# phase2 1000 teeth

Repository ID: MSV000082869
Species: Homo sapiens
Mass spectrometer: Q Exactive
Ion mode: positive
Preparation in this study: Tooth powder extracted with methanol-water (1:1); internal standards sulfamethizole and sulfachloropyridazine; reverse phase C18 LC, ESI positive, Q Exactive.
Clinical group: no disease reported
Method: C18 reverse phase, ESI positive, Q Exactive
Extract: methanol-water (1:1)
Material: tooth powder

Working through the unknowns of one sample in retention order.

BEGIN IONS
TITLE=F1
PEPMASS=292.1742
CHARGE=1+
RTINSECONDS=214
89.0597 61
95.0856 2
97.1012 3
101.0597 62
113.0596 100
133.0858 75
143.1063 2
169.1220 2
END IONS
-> Ion formula probably C13H26NO6+. Confidence 0.76.
Peaks: m/z 89.0597 C4H9O2+; m/z 101.0597 C5H9O2+; m/z 113.0596 C6H9O2+; m/z 133.0858 C6H13O3+

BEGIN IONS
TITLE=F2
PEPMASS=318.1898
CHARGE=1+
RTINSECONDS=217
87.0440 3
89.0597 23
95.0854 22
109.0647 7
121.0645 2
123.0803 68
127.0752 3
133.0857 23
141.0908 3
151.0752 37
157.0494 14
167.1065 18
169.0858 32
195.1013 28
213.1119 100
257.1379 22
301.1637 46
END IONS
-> C15H28NO6+; most likely C15H24O6 as [M+NH4]+. No structure assigned. Confidence 0.86.
Peaks: m/z 89.0597 C4H9O2+; m/z 95.0854 C7H11+; m/z 109.0647 C7H9O+; m/z 123.0803 C8H11O+; m/z 133.0857 C6H13O3+; m/z 151.0752 C9H11O2+; m/z 157.0494 C7H9O4+; m/z 167.1065 C10H15O2+; m/z 169.0858 C9H13O3+; m/z 213.1119 C11H17O4+; m/z 257.1379 C13H21O5+ loss of C2H7NO; m/z 301.1637 C15H25O6+ loss of NH3

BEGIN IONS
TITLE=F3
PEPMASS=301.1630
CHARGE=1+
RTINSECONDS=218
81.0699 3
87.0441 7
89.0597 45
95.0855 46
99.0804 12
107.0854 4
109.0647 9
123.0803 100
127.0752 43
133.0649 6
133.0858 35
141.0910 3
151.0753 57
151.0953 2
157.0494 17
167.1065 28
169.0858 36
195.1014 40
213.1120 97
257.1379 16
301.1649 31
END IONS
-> Low-mass fragments fit 169.0858 C9H13O3+, 167.1065 C10H15O2+, 157.0494 C7H9O4+, 151.0753 C9H11O2+, 133.0858 C6H13O3+, 127.0752 C7H11O2+, 123.0803 C8H11O+, 109.0647 C7H9O+, 99.0804 C6H11O+, 95.0855 C7H11+, 89.0597 C4H9O2+, 87.0441 C4H7O2+. Commonly read as 133.0858 (polyethylene glycol unit), 89.0597 (polyethylene glycol unit), though other structures fit.

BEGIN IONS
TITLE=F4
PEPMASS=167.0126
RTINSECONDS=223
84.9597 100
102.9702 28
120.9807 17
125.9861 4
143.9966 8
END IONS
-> Likely inorganic or metal-containing ion. Confidence 0.80.

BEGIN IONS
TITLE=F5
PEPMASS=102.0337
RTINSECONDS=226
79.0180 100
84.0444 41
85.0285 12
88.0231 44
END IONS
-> Composition C7H4N+; not identified further. Another ion of the same compound would help confirm this.

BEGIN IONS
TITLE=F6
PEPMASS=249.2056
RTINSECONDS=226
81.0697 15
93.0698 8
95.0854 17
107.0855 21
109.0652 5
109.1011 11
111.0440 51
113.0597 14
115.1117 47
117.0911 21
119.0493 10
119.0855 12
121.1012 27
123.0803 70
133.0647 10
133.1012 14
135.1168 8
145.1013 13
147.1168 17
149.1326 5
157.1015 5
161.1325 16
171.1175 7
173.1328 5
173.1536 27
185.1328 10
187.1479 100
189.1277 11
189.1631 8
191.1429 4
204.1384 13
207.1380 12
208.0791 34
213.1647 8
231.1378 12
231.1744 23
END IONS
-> Ion formula probably C13H29O4+. Confidence 0.57.
Peaks: m/z 81.0697 C6H9+; m/z 93.0698 C7H9+; m/z 95.0854 C7H11+; m/z 107.0855 C8H11+; m/z 109.0652 C7H9O+; m/z 109.1011 C8H13+; m/z 113.0597 C6H9O2+; m/z 115.1117 C7H15O+; m/z 117.0911 C6H13O2+; m/z 119.0855 C9H11+; m/z 121.1012 C9H13+; m/z 123.0803 C8H11O+; m/z 133.1012 C10H13+; m/z 135.1168 C10H15+; m/z 147.1168 C11H15+; m/z 149.1326 C11H17+; m/z 161.1325 C12H17+ loss of CH12O4; m/z 173.1536 C10H21O2+ loss of C3H8O2

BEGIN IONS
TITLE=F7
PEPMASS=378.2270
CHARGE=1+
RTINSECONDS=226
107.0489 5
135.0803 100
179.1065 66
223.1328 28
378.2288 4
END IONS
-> [M+NH4]+ of C21H28O5, probably CC(C)(c1ccc(OCCO)cc1)c1ccc(OCCOCCO)cc1. Class: Benzene and substituted derivatives. Confidence 0.81.
Peaks: m/z 107.0489 C7H7O+; m/z 135.0803 C9H11O+; m/z 179.1065 C11H15O2+; m/z 223.1328 C13H19O3+; m/z 378.2288 C21H32NO5+ precursor
Candidates for C21H28O5 [M+NH4]+, with the chance of each: 81% CC(C)(c1ccc(OCCO)cc1)c1ccc(OCCOCCO)cc1; 19% other

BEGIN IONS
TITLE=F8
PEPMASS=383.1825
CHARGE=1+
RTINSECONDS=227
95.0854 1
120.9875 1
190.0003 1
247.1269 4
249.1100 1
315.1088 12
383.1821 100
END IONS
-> Composition C21H28NaO5+; not identified further. Another ion of the same compound would help confirm this.

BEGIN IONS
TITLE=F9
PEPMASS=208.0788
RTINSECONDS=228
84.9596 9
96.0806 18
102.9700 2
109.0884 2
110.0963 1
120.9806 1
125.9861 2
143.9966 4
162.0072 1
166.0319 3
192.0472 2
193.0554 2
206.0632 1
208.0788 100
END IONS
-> Precursor loses C3H6 to 166.0319. Low-mass fragments fit 110.0963 C7H12N+, 96.0806 C6H10N+.

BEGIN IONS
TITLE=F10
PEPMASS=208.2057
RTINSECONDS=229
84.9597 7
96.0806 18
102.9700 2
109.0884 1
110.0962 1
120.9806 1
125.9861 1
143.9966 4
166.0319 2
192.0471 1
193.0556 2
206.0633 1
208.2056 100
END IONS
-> Low-mass fragments fit 110.0962 C7H12N+, 96.0806 C6H10N+.

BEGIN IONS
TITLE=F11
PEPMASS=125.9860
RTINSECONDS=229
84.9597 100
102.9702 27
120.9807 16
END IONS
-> Likely calcium adduct ion: CaC3H4NO2+. Confidence 0.65.

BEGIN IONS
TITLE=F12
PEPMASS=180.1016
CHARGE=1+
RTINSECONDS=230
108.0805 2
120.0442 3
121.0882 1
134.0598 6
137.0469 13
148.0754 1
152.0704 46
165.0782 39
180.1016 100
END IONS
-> Tentatively ethyl 4-(methylamino)benzoate, CCOC(=O)c1ccc(NC)cc1 (C10H13NO2, [M+H]+). Confidence 0.61.
Peaks: m/z 120.0442 C7H6NO+ loss of C3H8O; m/z 134.0598 C8H8NO+ loss of C2H6O; m/z 137.0469 C7H7NO2+•; m/z 152.0704 C8H10NO2+ loss of C2H4; m/z 165.0782 C9H11NO2+•; m/z 180.1016 C10H14NO2+ precursor
Candidates for C10H13NO2 [M+H]+, with the chance of each: 61% ethyl 4-(methylamino)benzoate, CCOC(=O)c1ccc(NC)cc1; 4% methyl 4-(dimethylamino)benzoate, COC(=O)c1ccc(N(C)C)cc1; 35% other

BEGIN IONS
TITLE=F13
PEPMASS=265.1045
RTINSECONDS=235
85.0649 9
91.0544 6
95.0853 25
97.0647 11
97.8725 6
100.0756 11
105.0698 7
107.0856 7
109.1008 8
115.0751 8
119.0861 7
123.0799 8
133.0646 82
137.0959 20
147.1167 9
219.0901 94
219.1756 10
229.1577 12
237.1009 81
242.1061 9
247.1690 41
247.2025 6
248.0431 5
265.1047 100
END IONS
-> Composition C12H18NaO5+; not identified further. Another ion of the same compound would help confirm this.

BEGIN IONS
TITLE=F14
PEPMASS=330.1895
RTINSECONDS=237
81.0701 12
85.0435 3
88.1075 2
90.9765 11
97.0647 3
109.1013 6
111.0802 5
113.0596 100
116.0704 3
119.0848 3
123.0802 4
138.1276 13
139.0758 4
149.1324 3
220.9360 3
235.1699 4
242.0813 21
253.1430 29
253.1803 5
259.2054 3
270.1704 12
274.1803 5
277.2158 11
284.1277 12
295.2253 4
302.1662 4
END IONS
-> Low-mass fragments fit 138.1276 C9H16N+, 113.0596 C6H9O2+, 111.0802 C7H11O+, 109.1013 C8H13+, 81.0701 C6H9+.

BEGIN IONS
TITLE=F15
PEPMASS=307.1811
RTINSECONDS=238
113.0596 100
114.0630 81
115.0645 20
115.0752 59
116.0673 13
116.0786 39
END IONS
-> Unknown.

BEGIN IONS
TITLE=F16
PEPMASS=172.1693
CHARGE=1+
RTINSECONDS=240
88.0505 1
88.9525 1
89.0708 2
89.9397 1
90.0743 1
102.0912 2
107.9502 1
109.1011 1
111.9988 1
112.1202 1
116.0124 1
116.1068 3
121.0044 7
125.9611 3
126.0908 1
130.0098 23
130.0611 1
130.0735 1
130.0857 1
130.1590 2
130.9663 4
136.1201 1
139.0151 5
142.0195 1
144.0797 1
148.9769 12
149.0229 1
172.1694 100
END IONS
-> Ion formula probably C10H22NO+.
